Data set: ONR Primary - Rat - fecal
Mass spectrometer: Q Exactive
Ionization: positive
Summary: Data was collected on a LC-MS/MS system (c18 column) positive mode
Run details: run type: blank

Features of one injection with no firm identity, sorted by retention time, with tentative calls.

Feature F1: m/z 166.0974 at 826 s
83.0605 6 <C4H7N2+>
124.0871 100 <C6H10N3+>
125.0711 16 <C6H9N2O+>
125.0822 6
142.9671 6
148.0867 5 <C8H10N3+>
166.0977 26 <precursor>
Annotation?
Ion C8H12N3O+, likely [M+H]+ of C8H11N3O; structure open. Confidence 0.87.
Candidates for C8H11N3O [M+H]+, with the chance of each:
  0.09 N-(2,5-dimethylpyrimidin-4-yl)acetamide, CC(=O)Nc1nc(C)ncc1C (in silico)
  0.04 CC(=O)Nc1cnc(C)nc1C (in silico)
  0.04 CC(=O)Nc1nc(C)cnc1C (in silico)
  0.83 none of these

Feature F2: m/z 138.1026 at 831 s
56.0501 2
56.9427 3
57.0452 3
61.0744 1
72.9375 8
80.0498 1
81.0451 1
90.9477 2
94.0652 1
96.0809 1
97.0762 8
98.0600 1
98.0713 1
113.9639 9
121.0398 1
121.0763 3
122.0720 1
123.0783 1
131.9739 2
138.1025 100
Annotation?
Composition C7H12N3+; not identified further.

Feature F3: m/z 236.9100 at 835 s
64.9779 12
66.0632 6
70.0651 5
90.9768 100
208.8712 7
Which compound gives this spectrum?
Likely inorganic or metal-containing ion. Confidence 0.65.

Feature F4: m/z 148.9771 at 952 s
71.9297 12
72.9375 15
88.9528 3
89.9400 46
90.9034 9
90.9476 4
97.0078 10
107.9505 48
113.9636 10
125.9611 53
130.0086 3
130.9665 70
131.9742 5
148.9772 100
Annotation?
Likely inorganic or metal-containing ion. Confidence 0.80.

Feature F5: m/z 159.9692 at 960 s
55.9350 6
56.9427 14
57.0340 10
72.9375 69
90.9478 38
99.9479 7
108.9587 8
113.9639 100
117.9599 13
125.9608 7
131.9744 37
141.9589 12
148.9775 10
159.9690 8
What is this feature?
Likely inorganic or metal-containing ion. Confidence 0.80.
